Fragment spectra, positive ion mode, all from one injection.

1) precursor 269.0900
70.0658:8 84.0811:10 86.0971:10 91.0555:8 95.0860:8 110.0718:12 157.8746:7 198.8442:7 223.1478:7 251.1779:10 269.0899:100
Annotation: [M+Na]+ of C13H14N2O3; best candidate, uncertain: Antineoplaston A10, O=C1CCC(NC(=O)Cc2ccccc2)C(=O)N1. Eluted at 2.9 min.

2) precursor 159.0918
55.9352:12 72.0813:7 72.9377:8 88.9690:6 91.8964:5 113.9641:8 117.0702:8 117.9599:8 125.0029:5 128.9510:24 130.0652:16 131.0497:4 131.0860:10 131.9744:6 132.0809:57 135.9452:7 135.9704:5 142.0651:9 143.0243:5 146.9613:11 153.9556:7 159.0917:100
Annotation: Ion formula C10H11N2+; adduct and structure open. Eluted at 2.9 min.

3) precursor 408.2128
70.0659:7[C4H8N+] 72.0814:3 84.0451:4[C4H6NO+] 84.0816:2 86.0969:17[C5H12N+] 102.0554:13[C4H8NO2+] 120.0810:100[C8H10N+] 121.0845:7 132.1019:10[C6H14NO2+] 136.0756:5[C8H10NO+] 186.0913:10[C12H12NO+] 197.1285:8[C10H17N2O2+] 207.1387:3 243.1338:10[C11H19N2O4+] 249.1237:38[C13H17N2O3+] 261.1451:3 277.1183:22[C14H17N2O4+] 278.1228:4 287.8546:2 361.9579:2 393.2446:3
Annotation: Tentatively Glu-Ile-Phe, CCC(C)C(NC(=O)C(N)CCC(=O)O)C(=O)NC(Cc1ccccc1)C(=O)O or a related isomer (C20H29N3O6, [M+H]+). Likely class: Polypeptides. Eluted at 3.1 min.
Possible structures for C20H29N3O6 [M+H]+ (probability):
0.10 Glu-Phe-Ile, CCC(C)C(NC(=O)C(Cc1ccccc1)NC(=O)C(N)CCC(=O)O)C(=O)O
0.07 Glu-Ile-Phe, CCC(C)C(NC(=O)C(N)CCC(=O)O)C(=O)NC(Cc1ccccc1)C(=O)O
0.83 other

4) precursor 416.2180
69.0706:4[C5H9+] 70.0658:8[C4H8N+] 72.0815:10[C4H10N+] 84.0812:4[C5H10N+] 86.0970:100[C5H12N+] 87.1005:4 110.0715:18[C5H8N3+] 143.1183:16[C7H15N2O+] 144.1215:4 156.0770:21[C6H10N3O2+] 159.0919:4 165.0905:24[C10H13O2+] 171.1127:10[C8H15N2O2+] 199.1805:6[C11H23N2O+] 215.1416:5 229.1556:5[C11H21N2O3+] 245.1860:9[C12H25N2O3+] 252.1348:6[C12H18N3O3+] 261.1490:9[C16H21O3+] 356.3755:4 398.2094:6 416.2190:12[C22H30N3O5+ precursor]
Annotation: Ion C22H30N3O5+, likely [M+H]+ of C22H29N3O5; structure open. Eluted at 3.3 min.

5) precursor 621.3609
70.0657:4 72.0816:11[C4H10N+] 84.0813:10[C5H10N+] 86.0970:25[C5H12N+] 120.0810:100[C8H10N+] 121.0848:5 129.1024:14[C6H13N2O+] 130.0859:11[C6H12NO2+] 136.0765:4[C8H10NO+] 140.0685:11[C5H8N4O+•] 147.1128:23[C6H15N2O2+] 154.8423:3 169.0970:9[C8H13N2O2+] 187.1079:9[C8H15N2O3+] 215.1023:27[C9H15N2O4+] 233.1642:11[C14H21N2O+] 235.1078:7[C12H15N2O3+] 260.1965:9[C12H26N3O3+] 362.1705:17[C18H24N3O5+] 407.2661:7[C21H35N4O4+] 603.4922:2 621.3571:9[C30H49N6O8+ precursor]
Annotation: Ion formula probably C30H49N6O8+. Eluted at 3.3 min.

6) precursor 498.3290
63.9504:3 70.0658:69[C4H8N+] 71.9586:3 72.0816:4[C4H10N+] 86.0969:44[C5H12N+] 109.0514:4 143.1170:3 157.0972:5[C7H13N2O2+] 180.1033:3 183.1494:3 193.1039:4 215.1389:10[C10H19N2O3+] 229.1546:100[C11H21N2O3+] 230.1577:4 483.0065:4
Annotation: Tentatively CCC(C)C(N)C(=O)NC(C(=O)N1CCCC1C(=O)NC(C(=O)NC(C)C(=O)O)C(C)C)C(C)C or a related isomer (C24H43N5O6, [M+H]+). Likely class: Polypeptides. Eluted at 3.3 min.

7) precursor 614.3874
54.0250:5 62.0477:7 68.9257:6 70.0659:11[C4H8N+] 72.0815:36[C4H10N+] 74.9686:5 80.8888:6 86.0969:72[C5H12N+] 127.0863:11[C6H11N2O+] 141.1020:9[C7H13N2O+] 143.1180:10[C7H15N2O+] 169.0977:12[C8H13N2O2+] 185.1653:23[C10H21N2O+] 186.1236:100[C8H16N3O2+] 214.1185:83[C9H16N3O3+] 319.3830:7 324.3959:7 327.2030:48[C15H27N4O4+] 328.2068:7 426.2690:8 521.7346:7
Annotation: Ion formula probably C28H52N7O8+. Eluted at 3.4 min.
Possible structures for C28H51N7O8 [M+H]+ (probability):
0.14 CCC(C)C(NC(=O)C(NC(=O)C(NC(=O)CNC(=O)CNC(=O)C(N)C(C)C)C(C)C)C(C)C)C(=O)NC(C)C(=O)O
0.08 CC(C)CC(NC(=O)C(NC(=O)C(NC(=O)C(N)CC(N)=O)C(C)C)C(C)C)C(=O)NC(C(=O)NC(C)C(=O)O)C(C)C (in silico)
0.78 other

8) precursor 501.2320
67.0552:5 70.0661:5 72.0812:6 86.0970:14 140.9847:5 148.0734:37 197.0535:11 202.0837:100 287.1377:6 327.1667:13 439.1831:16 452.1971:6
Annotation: Low-mass fragments fit 86.0970 C5H12N+, 72.0812 C4H10N+. No formula scored well. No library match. Eluted at 3.4 min.

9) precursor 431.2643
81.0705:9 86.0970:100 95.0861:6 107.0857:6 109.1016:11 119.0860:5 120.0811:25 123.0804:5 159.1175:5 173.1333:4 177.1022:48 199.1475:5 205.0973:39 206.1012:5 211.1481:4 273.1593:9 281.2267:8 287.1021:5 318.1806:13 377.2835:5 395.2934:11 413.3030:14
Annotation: Low-mass fragments fit 159.1175 C12H15+, 120.0811 C8H10N+, 119.0860 C9H11+, 109.1016 C8H13+, 107.0857 C8H11+, 95.0861 C7H11+, 86.0970 C5H12N+, 81.0705 C6H9+. No formula scored well. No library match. Eluted at 3.6 min.

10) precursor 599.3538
70.0658:26[C4H8N+] 86.0970:26[C5H12N+] 89.0601:3 130.0655:2 132.0808:3 133.0857:2 141.1022:44[C7H13N2O+] 144.0810:5[C10H10N+] 157.1333:2 159.0917:17[C10H11N2+] 169.0971:100[C8H13N2O2+] 170.0603:2 170.1006:3 187.0865:3 272.1761:4 282.1811:26[C14H24N3O3+] 300.1706:6[C17H22N3O2+] 301.1542:13[C17H21N2O3+] 318.1809:10[C17H24N3O3+] 440.2655:4 468.2600:3 599.3508:3[C31H47N6O6+ precursor]
Annotation: Tentatively CCC(C)C(NC(=O)C(C)NC(=O)C1CCCN1C(=O)C(N)Cc1c[nH]c2ccccc12)C(=O)NC(CC(C)C)C(=O)O or a related isomer (C31H46N6O6, [M+H]+). Likely class: Polypeptides. Eluted at 3.7 min.

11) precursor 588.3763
70.0658:57[C4H8N+] 72.0815:11[C4H10N+] 86.0970:19[C5H12N+] 120.0811:21[C8H10N+] 197.1283:4 219.1493:26[C13H19N2O+] 229.1547:100[C11H21N2O3+] 247.1441:24[C14H19N2O2+] 263.1396:5[C14H19N2O3+] 343.1649:13[C19H23N2O4+] 574.5739:4
Annotation: Ion C31H50N5O6+, likely [M+H]+ of C31H49N5O6; structure open. Eluted at 3.8 min.

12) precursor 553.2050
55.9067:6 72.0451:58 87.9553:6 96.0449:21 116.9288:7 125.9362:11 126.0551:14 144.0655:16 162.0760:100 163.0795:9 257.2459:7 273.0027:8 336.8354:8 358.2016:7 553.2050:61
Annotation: Low-mass fragments fit 144.0655 C6H10NO3+, 126.0551 C6H8NO2+, 96.0449 C5H6NO+. No formula scored well. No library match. Eluted at 4.0 min.

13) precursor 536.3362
81.0705:5[C6H9+] 93.0707:3 107.0861:6[C8H11+] 135.1169:3 136.0757:69[C8H10NO+ tyrosine immonium] 145.1014:6[C11H13+] 147.1171:5[C11H15+] 159.1163:10[C12H15+] 161.1326:6[C12H17+] 165.0546:49[C9H9O3+ (*C(Cc1ccc(O)cc1)C(=O)O)] 173.1321:4 175.1483:4[C13H19+] 177.1275:3 182.0812:100[C9H12NO3+ (*NC(Cc1ccc(O)cc1)C(=O)O)] 183.0841:4 199.1478:6[C15H19+] 213.1639:6[C16H21+] 227.1436:4[C16H19O+] 319.2429:9[C24H31+] 337.2517:15[C24H33O+] 355.2628:5[C24H35O2+] 518.3243:5
Annotation: [M+H-2H2O]+ of C33H49NO7, probably Tyr-CA, CC(CCC(=O)NC(Cc1ccc(O)cc1)C(=O)O)C1CCC2C3C(O)CC4CC(O)CCC4(C)C3CC(O)C12C. Likely class: Steroids and steroid derivatives. Eluted at 4.3 min.
Possible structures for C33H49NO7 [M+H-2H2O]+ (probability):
0.71 Tyr-CA, CC(CCC(=O)NC(Cc1ccc(O)cc1)C(=O)O)C1CCC2C3C(O)CC4CC(O)CCC4(C)C3CC(O)C12C
0.29 other

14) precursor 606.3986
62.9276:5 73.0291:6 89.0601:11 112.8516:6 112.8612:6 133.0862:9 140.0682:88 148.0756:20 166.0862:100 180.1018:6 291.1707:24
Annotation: Low-mass fragments fit 133.0862 C6H13O3+, 89.0601 C4H9O2+, 73.0291 C3H5O2+. No formula scored well. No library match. Eluted at 4.5 min.

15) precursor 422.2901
81.0706:6[C6H9+] 83.0862:6[C6H11+] 95.0860:7[C7H11+] 105.0700:6[C8H9+] 107.0857:9[C8H11+] 109.1020:7[C8H13+] 119.0859:5[C9H11+] 121.1015:4[C9H13+] 157.1024:5 159.1163:5[C12H15+] 169.1014:5[C13H13+] 171.1167:4[C13H15+] 172.9014:5 243.1376:5 333.2195:13 351.2309:49[C24H31O2+ loss of H9NO3] 356.8036:6 369.2424:100[C24H33O3+ loss of 2 H2O + NH3] 370.2451:9 373.4456:5 387.2537:21[C24H35O4+ loss of H2O + NH3] 422.2901:11[C24H40NO5+ precursor]
Annotation: Ion formula probably C24H40NO5+. Likely class: Steroids and steroid derivatives. Eluted at 4.6 min.
Possible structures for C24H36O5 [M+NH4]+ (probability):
0.24 12alpha-hydroxy-3,7-diketocholanic acid, CC(CCC(=O)O)C1CCC2C3C(=O)CC4CC(=O)CCC4(C)C3CC(O)C12C
0.04 CC(CCC(=O)O)C1CCC2C3CC(=O)C4CC(=O)CCC4(C)C3CC(O)C12C
0.72 other

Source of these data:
Sample origin: Rattus norvegicus
Mass spectrometer: Q Exactive
Strain: Sprague Dawley
Sleep: sleep deprivation
Treatment: control diet
Time: time point 3
Extract: methanol-water methanol-water (1:1)
Material: feces
Method: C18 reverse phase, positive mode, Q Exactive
Latitude and longitude as deposited: 42.06 N, 87.67 W
Dataset: ONR Primary - Stool and Plasma
Tags: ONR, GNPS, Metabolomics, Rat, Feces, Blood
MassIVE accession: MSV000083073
